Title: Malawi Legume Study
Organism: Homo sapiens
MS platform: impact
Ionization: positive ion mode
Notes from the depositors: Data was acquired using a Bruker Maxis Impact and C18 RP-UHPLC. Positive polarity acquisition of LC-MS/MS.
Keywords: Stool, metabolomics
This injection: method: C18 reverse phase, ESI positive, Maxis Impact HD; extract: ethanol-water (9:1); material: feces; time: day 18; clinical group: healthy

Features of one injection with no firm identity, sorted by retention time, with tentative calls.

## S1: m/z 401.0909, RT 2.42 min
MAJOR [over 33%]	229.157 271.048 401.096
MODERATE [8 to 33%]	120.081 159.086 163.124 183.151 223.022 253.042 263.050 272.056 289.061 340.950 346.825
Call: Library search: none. Formula: undetermined. Low-mass fragments fit 120.081 C8H10N+.

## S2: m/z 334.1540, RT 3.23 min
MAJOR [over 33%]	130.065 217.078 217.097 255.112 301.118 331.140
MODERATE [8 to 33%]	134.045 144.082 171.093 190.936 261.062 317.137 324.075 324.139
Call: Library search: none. Formula: undetermined. Low-mass fragments fit 144.082 C10H10N+, 130.065 C9H8N+. Often a marker: 130.065 (indole methylene); isomers are possible.

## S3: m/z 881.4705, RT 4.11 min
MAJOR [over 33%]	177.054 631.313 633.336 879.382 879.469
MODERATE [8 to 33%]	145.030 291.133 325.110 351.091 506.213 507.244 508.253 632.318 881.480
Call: Tentative composition C42H71O19+. What was isolated is the M+2 isotope of that ion.

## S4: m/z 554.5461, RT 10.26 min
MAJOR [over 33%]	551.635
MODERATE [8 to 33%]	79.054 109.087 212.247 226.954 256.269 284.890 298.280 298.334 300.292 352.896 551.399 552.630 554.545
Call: Tentative composition C35H72NO3+. This scan alone may not settle the call. Some main peaks are unassigned, so the spectrum may be mixed.
